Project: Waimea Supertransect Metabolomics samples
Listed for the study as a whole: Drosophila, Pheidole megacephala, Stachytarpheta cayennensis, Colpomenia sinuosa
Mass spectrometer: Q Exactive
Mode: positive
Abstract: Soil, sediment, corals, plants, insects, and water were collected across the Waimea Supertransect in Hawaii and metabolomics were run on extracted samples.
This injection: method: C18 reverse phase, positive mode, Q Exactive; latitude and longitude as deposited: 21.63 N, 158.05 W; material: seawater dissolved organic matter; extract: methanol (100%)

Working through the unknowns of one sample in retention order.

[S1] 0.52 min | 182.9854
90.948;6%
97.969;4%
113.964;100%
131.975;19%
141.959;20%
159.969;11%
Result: Reads as inorganic or metal-containing ion. (p = 0.80)

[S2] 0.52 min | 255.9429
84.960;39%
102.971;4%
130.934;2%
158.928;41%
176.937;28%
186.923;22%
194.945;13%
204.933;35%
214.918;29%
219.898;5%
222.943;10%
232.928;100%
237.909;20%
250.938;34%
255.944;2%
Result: Reads as inorganic or metal-containing ion. (p = 0.80)

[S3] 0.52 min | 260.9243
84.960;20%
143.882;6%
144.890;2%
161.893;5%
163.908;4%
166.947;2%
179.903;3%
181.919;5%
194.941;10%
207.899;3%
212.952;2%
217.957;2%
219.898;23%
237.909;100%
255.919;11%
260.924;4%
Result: Reads as inorganic or metal-containing ion. (p = 0.80)

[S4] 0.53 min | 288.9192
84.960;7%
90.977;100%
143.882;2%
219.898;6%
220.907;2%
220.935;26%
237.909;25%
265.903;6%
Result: Reads as inorganic or metal-containing ion. (p = 0.80)

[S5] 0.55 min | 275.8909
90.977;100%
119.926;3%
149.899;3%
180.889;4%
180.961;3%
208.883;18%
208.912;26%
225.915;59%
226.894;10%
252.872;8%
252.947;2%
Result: Reads as inorganic or metal-containing ion. (p = 0.80)

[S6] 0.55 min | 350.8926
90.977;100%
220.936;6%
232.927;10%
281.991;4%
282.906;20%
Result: Reads as inorganic or metal-containing ion. (p = 0.80)

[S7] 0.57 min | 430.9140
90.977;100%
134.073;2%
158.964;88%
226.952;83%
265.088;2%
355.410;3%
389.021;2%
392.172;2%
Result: Probably not a sample metabolite as such: salt cluster ion, C6H6O12Na7+. (p = 0.84)

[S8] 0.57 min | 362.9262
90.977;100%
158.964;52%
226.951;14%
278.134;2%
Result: Probably not a sample metabolite as such: salt cluster ion, C5H5O10Na6+. (p = 0.94)

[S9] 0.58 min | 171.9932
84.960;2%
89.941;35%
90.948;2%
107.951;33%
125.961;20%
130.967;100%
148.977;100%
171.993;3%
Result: Reads as inorganic or metal-containing ion. (p = 0.80)

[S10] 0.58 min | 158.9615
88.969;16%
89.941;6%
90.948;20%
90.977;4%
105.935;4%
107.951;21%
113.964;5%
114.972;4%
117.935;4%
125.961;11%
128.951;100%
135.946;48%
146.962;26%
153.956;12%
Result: Reads as inorganic or metal-containing ion. (p = 0.80)

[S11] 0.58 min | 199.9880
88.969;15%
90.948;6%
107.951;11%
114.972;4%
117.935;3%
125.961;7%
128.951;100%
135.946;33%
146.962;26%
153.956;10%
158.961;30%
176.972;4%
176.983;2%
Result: Reads as inorganic or metal-containing ion. (p = 0.80)

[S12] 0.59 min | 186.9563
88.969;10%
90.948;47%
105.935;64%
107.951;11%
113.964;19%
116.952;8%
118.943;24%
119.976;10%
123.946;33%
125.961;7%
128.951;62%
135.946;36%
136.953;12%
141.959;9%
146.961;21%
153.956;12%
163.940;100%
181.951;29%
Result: Reads as inorganic or metal-containing ion. (p = 0.80)

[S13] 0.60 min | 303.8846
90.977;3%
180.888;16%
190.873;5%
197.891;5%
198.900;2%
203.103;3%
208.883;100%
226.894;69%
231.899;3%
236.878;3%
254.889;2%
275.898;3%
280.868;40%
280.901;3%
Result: Reads as inorganic or metal-containing ion. (p = 0.80)

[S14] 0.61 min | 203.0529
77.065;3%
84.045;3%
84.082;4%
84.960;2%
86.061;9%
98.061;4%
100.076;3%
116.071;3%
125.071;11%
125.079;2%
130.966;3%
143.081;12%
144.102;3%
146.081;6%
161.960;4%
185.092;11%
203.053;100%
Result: Fragments with one fitting formula: 84.045 C4H6NO+.

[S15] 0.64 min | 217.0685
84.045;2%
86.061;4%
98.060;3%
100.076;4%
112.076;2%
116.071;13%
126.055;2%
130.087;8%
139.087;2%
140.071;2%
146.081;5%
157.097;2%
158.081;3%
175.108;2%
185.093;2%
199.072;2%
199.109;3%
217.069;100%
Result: Ion formula C7H14NaO6+; adduct and structure open. This scan alone may not settle the call.

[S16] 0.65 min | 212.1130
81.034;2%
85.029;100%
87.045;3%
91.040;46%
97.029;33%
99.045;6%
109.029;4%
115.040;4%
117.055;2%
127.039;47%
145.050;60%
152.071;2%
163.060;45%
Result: Tentatively Methyl beta-galactoside, COC1OC(CO)C(O)C(O)C1O or a related isomer (C7H14O6, [M+NH4]+). Likely class: Organooxygen compounds. (p = 0.51).
Chance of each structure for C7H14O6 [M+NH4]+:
  Methyl beta-galactoside, COC1OC(CO)C(O)C(O)C1O: 0.51
  1-(5-hydroxy-4-methoxy-1,3-dioxan-2-yl)ethane-1,2-diol, COC1OC(C(O)CO)OCC1O: 0.11
  not listed: 0.38

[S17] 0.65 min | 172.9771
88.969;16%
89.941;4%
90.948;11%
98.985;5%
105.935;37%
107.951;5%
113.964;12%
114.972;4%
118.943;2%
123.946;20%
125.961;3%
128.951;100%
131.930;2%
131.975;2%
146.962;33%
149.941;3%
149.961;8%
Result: Reads as inorganic or metal-containing ion. (p = 0.80)

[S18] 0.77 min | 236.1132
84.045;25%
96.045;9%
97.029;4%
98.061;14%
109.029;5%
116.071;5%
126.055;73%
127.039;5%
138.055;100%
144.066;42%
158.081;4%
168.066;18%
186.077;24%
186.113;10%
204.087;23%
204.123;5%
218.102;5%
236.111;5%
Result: Losses from the precursor: CH4O to 204.087. [M+H]+ of C9H17NO6; probably Methyl 2-acetamido-2-deoxy-glucopyranoside, COC1OC(CO)C(O)C(O)C1NC(C)=O or a near isomer. Likely class: Organooxygen compounds. (p = 0.77)

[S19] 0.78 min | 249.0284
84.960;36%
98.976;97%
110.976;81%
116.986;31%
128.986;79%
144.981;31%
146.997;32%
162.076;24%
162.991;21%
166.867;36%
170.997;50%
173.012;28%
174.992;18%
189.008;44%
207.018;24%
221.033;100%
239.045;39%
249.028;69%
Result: Probably not a sample metabolite as such: calcium adduct ion, CaC7H13O7+. (p = 0.72)

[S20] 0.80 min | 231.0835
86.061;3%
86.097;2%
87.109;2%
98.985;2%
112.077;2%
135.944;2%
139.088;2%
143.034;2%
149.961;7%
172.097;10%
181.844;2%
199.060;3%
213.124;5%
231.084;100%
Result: No confident match or formula.

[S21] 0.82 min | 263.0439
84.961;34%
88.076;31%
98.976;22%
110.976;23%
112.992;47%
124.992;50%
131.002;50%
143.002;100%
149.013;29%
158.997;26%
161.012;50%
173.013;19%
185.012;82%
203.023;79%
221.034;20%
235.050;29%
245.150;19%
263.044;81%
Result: Probably not a sample metabolite as such: calcium adduct ion, CaC8H15O7+. (p = 0.76)

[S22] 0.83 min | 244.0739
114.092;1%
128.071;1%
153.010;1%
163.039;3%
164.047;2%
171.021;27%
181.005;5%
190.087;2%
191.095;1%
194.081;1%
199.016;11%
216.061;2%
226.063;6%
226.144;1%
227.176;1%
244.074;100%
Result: Losses from the precursor: H2O to 226.063, C2H7N to 199.016. Ion formula probably C11H15ClNO3+. (p = 0.53)

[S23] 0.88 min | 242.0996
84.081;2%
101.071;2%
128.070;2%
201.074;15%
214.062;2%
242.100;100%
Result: Ion formula probably C9H17NNaO5+. This scan alone may not settle the call. (p = 0.75)

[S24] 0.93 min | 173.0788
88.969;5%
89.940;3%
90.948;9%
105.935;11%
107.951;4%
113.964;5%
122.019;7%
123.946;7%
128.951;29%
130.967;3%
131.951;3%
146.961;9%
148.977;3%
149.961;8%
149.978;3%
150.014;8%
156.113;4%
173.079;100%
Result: Reads as inorganic or metal-containing ion. This scan alone may not settle the call. (p = 0.78)

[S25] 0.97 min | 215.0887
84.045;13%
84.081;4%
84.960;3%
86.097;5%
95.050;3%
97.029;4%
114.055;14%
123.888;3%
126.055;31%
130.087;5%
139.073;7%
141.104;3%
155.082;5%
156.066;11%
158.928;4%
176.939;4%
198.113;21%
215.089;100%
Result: Unknown.
